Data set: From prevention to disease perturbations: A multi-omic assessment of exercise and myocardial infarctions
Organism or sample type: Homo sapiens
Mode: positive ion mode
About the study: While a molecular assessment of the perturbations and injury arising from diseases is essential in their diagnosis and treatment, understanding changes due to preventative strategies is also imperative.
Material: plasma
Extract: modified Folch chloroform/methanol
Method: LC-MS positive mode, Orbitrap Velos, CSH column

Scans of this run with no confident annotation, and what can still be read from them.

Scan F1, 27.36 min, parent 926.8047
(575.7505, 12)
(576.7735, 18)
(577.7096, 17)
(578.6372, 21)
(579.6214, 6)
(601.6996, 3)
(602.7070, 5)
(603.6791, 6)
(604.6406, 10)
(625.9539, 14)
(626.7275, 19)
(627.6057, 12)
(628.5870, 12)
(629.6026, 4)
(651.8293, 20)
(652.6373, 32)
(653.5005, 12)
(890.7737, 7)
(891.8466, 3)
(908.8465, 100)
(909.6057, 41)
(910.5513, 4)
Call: Ion formula probably C59H106NO6+. The selected precursor is its M+2 isotope peak.

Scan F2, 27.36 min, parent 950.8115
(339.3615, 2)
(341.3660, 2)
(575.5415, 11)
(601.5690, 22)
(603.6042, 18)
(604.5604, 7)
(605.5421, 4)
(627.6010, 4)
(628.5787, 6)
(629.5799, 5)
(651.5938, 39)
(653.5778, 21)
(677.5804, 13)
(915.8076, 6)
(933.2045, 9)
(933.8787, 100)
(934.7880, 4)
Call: Ion formula probably C61H106NO6+. The selected precursor is its M+2 isotope peak.

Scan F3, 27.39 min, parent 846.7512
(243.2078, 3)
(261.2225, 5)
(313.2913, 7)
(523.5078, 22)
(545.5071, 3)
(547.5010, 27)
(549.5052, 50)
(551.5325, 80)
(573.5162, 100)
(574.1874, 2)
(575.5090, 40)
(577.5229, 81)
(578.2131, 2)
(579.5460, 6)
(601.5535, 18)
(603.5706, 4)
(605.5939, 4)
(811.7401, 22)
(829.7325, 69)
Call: The ion is C53H100NO6+.

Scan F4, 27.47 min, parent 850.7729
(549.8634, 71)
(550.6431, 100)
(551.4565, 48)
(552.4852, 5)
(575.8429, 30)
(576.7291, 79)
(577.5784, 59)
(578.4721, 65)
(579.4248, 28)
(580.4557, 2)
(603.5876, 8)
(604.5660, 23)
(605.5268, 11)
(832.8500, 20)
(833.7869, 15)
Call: Ion formula probably C53H102NO6+. The selected precursor is its M+2 isotope peak.

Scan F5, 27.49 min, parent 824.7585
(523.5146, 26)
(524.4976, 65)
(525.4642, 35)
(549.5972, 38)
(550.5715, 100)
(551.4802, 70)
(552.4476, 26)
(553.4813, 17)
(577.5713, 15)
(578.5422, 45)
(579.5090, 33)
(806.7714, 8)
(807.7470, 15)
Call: Ion formula probably C51H100NO6+. The selected precursor is its M+2 isotope peak.

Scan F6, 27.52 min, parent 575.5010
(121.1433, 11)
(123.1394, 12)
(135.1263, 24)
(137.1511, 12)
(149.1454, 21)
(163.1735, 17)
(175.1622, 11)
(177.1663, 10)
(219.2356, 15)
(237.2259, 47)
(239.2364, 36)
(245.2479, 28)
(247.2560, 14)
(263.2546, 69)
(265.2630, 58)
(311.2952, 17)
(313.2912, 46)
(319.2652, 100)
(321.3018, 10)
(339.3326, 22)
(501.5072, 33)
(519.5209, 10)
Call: Ion formula probably C37H67O4+.

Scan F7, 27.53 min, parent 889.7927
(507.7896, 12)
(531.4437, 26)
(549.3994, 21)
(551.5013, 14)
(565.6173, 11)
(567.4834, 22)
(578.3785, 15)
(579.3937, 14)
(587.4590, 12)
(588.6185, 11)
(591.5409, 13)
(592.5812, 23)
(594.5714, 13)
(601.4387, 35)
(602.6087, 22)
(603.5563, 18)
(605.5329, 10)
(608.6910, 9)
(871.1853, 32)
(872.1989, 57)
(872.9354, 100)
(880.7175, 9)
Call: Ion formula probably C55H105N2O6+. This ion alone may not settle the call.

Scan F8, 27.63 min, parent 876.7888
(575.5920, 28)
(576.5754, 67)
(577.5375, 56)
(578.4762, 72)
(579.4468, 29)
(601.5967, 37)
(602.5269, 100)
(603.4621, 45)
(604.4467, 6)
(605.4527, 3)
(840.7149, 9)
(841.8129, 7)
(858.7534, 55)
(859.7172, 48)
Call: Ion formula probably C55H104NO6+. The selected precursor is its M+2 isotope peak.

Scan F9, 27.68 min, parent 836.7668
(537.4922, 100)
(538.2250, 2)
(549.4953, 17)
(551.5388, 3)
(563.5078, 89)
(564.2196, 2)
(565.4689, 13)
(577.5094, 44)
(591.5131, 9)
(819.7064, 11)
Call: The ion is C52H102NO6+. A better scan would help confirm this.

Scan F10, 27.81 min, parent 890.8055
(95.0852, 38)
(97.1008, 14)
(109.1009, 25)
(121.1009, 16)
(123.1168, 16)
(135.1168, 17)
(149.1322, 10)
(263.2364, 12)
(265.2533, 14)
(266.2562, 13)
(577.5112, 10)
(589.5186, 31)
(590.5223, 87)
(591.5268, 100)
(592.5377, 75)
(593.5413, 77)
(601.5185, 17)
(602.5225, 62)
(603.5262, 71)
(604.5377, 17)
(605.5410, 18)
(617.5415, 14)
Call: Ion formula probably C56H106NO6+. The selected precursor is its M+2 isotope peak.

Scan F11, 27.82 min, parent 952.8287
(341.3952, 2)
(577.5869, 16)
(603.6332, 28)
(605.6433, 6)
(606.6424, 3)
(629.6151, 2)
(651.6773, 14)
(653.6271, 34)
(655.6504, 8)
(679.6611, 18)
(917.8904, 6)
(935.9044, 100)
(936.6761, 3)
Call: Ion formula probably C61H110NO6+. A better scan would help confirm this.

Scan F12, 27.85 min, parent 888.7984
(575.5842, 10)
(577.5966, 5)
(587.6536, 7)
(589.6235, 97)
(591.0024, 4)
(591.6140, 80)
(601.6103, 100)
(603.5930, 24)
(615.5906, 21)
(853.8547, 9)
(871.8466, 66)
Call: The ion is C56H106NO6+. A better scan would help confirm this.

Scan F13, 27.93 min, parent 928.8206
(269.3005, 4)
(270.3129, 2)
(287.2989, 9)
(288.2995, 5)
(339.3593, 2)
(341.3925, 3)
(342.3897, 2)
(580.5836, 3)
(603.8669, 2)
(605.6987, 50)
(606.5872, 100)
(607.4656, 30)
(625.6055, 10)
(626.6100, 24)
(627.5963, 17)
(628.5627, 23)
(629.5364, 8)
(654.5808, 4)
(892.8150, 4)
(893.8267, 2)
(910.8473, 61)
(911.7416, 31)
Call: Ion formula probably C59H108NO6+. The selected precursor is its M+2 isotope peak.

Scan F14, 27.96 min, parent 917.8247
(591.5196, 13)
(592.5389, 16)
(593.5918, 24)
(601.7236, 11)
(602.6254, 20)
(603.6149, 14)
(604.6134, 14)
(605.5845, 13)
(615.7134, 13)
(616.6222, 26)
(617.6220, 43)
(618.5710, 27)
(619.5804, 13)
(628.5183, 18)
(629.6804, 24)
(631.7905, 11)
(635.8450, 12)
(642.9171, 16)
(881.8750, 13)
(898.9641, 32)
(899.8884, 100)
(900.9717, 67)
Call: Ion formula probably C57H109N2O6+. A better scan would help confirm this.

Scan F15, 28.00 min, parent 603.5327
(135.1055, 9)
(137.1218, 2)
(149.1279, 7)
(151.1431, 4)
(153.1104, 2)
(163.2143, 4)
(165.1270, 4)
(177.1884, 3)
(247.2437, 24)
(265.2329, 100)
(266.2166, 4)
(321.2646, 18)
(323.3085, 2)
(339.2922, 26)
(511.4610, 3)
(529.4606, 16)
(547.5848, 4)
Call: Ion formula probably C39H71O4+.

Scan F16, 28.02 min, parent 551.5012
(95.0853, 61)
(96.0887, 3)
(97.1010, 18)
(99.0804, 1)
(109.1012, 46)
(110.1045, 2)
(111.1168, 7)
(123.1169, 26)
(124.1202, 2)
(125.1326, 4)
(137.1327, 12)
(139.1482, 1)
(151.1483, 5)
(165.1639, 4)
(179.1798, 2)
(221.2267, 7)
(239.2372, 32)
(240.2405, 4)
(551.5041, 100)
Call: The ion is C35H67O4+. Likely class: Glycerolipids.
Annotated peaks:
  551.5041: C35H67O4+ precursor
  239.2372: C16H31O+
  221.2267: C16H29+
  165.1639: C12H21+
  151.1483: C11H19+
  137.1327: C10H17+
  125.1326: C9H17+
  123.1169: C9H15+
  111.1168: C8H15+
  109.1012: C8H13+
  97.1010: C7H13+
  95.0853: C7H11+

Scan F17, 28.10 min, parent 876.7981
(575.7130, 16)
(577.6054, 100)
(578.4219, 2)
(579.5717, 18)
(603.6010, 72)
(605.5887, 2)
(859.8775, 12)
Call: Ion formula probably C55H106NO6+. A better scan would help confirm this.

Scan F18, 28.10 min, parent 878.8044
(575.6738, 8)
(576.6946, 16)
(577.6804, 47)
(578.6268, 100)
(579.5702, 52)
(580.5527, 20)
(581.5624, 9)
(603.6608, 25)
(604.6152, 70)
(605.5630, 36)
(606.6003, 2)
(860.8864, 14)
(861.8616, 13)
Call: The ion is C55H106NO6+. The selected precursor is its M+2 isotope peak.

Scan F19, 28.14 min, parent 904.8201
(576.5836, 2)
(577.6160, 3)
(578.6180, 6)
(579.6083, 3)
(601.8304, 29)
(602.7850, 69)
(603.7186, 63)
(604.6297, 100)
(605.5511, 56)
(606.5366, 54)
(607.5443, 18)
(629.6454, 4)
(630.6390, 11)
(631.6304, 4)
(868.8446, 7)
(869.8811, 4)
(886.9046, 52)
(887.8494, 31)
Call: Ion formula probably C57H108NO6+. The selected precursor is its M+2 isotope peak.

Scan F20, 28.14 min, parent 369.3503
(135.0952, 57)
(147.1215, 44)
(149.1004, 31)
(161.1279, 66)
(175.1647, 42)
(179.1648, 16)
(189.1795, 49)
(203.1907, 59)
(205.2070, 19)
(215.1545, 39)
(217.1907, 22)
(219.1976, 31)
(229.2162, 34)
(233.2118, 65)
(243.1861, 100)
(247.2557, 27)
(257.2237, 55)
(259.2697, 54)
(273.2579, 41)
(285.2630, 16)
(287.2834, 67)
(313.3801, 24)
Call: Ion formula probably C27H45+. A better scan would help confirm this. Much of the strong signal is not assigned to this ion.

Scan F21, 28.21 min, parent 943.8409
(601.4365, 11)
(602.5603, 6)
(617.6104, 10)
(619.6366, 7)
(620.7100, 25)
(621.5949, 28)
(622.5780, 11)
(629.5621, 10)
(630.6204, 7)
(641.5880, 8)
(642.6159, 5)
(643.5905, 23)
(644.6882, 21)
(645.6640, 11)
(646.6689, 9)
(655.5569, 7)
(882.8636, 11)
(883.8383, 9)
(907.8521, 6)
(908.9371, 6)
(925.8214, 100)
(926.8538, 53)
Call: Ion formula probably C59H111N2O6+. This ion alone may not settle the call.

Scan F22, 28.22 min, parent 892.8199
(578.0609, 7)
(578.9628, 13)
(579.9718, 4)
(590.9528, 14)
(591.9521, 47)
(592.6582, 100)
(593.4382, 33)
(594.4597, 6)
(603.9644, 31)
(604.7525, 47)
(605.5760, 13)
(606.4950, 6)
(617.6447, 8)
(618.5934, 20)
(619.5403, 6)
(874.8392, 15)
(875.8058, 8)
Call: Ion formula probably C56H108NO6+. The selected precursor is its M+2 isotope peak.
